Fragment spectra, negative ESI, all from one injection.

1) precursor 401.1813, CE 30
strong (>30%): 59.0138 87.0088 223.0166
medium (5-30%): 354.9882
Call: Best ion formula, uncertain: C19H29O9-. Confidence 0.89. The spectrum may be mixed. RT 25 s.
Assigned peaks: 87.0088: C3H3O3- | 59.0138: C2H3O2-

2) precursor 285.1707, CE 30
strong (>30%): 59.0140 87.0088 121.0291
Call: Best ion formula, uncertain: C15H25O5-. Confidence 0.62. The spectrum may be mixed. RT 25 s.
Assigned peaks: 121.0291: C7H5O2- | 87.0088: C3H3O3- | 59.0140: C2H3O2-

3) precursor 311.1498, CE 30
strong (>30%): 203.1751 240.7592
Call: Best ion formula, uncertain: C16H23O6-. This scan alone may not settle the call. The spectrum may be mixed. RT 25 s.

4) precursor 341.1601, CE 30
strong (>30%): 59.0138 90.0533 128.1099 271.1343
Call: Best ion formula, uncertain: C17H25O7-. The spectrum may be mixed. RT 25 s.

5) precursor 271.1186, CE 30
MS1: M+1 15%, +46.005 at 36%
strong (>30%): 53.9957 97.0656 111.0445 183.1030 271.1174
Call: Ion formula C13H19O6-; adduct and structure open. This scan alone may not settle the call. Confidence 0.97. RT 25 s.
Assigned peaks: 271.1174: C13H19O6- precursor | 183.1030: C10H15O3- | 111.0445: C6H7O2- | 97.0656: C6H9O-

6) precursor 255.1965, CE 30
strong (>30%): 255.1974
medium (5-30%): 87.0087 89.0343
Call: Ion formula C15H27O3-; adduct and structure open. This scan alone may not settle the call. Confidence 0.92. The spectrum may be mixed. RT 25 s.
Assigned peaks: 255.1974: C15H27O3- precursor | 87.0087: C3H3O3-

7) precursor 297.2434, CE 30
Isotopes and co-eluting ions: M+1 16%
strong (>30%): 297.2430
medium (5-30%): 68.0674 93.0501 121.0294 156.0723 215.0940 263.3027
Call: Best ion formula, uncertain: C18H33O3-. RT 25 s.

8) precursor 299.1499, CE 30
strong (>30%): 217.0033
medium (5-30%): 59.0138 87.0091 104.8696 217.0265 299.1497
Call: Best ion formula, uncertain: C15H23O6-. Another ion of the same compound would help confirm this. Some main peaks are unassigned, so the spectrum may be mixed. The spectrum may be mixed. RT 25 s.

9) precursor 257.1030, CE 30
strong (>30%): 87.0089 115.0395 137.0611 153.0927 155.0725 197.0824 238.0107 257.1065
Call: Best ion formula, uncertain: C12H17O6-. Confidence 0.59. The spectrum may be mixed. RT 25 s.
Candidates for C12H18O6 [M-H]-, with the chance of each: COC(=O)CC(CC=C(C)C)(OC(C)=O)C(=O)O, p=0.10 | O=C1OC(C(O)CO)C(OC2CCCCC2)=C1O, p=0.05 | none of these, p=0.85
Assigned peaks: 197.0824: C10H13O4- | 153.0927: C9H13O2- | 137.0611: C8H9O2- | 115.0395: C5H7O3- | 87.0089: C3H3O3-

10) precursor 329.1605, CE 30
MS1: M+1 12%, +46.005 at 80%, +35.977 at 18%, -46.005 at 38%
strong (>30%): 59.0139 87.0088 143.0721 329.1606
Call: Ion formula C16H25O7-; adduct and structure open. This scan alone may not settle the call. Confidence 0.96. RT 26 s.
Assigned peaks: 329.1606: C16H25O7- precursor | 143.0721: C7H11O3- | 87.0088: C3H3O3- | 59.0139: C2H3O2-

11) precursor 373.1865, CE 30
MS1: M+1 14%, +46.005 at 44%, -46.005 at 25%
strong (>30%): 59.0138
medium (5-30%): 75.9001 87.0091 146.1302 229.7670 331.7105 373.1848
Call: Best ion formula, uncertain: C18H29O8-. Confidence 0.59. RT 26 s.
Assigned peaks: 373.1848: C18H29O8- precursor | 87.0091: C3H3O3- | 59.0138: C2H3O2-

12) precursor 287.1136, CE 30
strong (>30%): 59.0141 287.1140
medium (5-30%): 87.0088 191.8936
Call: Best ion formula, uncertain: C13H19O7-. Confidence 0.85. The spectrum may be mixed. RT 26 s.
Assigned peaks: 287.1140: C13H19O7- precursor | 87.0088: C3H3O3- | 59.0141: C2H3O2-

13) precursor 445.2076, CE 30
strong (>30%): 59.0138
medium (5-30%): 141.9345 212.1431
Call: Best ion formula, uncertain: C21H33O10-. This scan alone may not settle the call. Confidence 0.83. The spectrum may be mixed. RT 26 s.
Assigned peaks: 59.0138: C2H3O2-

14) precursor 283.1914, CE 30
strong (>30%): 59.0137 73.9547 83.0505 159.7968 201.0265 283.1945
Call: Best ion formula, uncertain: C16H27O4-. The spectrum may be mixed. RT 26 s.

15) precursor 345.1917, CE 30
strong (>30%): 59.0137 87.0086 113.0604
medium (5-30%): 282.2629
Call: Best ion formula, uncertain: C17H29O7-. Confidence 0.78. The spectrum may be mixed. RT 26 s.
Assigned peaks: 113.0604: C6H9O2- | 87.0086: C3H3O3- | 59.0137: C2H3O2-

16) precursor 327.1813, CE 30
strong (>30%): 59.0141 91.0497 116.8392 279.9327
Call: Best ion formula, uncertain: C17H27O6-. The spectrum may be mixed. RT 26 s.

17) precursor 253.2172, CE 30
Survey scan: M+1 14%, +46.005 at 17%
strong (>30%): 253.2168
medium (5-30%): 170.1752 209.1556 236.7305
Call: Likely formula C16H30O2 ([M-H]-, ion C16H29O2-). Confidence 0.73. RT 26 s.
Assigned peaks: 253.2168: C16H29O2- precursor | 209.1556: C13H21O2-

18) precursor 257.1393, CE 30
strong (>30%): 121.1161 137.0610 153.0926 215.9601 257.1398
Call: Best ion formula, uncertain: C13H21O5-. Confidence 0.75. The spectrum may be mixed. RT 26 s.
Candidates for C13H22O5 [M-H]-, with the chance of each: CC(O)C(C)C1(C)CCC(=O)C(=O)C1C(C)(O)O, p=0.09 | CC1=CC(=O)CC(C)(C)C1(O)C(O)C(O)C(C)O, p=0.07 | none of these, p=0.84
Assigned peaks: 257.1398: C13H21O5- precursor | 153.0926: C9H13O2- | 137.0610: C8H9O2-

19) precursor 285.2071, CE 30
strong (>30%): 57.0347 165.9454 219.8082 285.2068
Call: Best ion formula, uncertain: C16H29O4-. The spectrum may be mixed. RT 26 s.

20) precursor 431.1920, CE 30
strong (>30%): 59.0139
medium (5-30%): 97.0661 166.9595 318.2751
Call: Best ion formula, uncertain: C20H31O10-. Confidence 0.72. The spectrum may be mixed. RT 27 s.
Assigned peaks: 97.0661: C6H9O- | 59.0139: C2H3O2-

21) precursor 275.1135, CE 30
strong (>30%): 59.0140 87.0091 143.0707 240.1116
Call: Best ion formula, uncertain: C12H19O7-. Confidence 0.57. The spectrum may be mixed. RT 27 s.
Assigned peaks: 143.0707: C7H11O3- | 87.0091: C3H3O3- | 59.0140: C2H3O2-

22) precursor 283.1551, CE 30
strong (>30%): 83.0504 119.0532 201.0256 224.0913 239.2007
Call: Best ion formula, uncertain: C15H23O5-. This scan alone may not settle the call. The spectrum may be mixed. RT 27 s.

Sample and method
Organism or sample type: Caenorhabditis elegans
Acquired on: Thermo Orbitrap ID-X Tribrid
Preparation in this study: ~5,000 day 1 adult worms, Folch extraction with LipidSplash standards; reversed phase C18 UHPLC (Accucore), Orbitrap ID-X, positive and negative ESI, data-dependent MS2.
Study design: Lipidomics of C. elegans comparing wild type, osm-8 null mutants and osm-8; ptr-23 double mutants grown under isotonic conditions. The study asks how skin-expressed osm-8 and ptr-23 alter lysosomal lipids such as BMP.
Method: negative mode lipidomics, C18
Time: day 1 adult
Material: whole worms (day 1 adults)
Medium: NGM plates with OP50, 51 mM NaCl
Genotype: wild type
Title: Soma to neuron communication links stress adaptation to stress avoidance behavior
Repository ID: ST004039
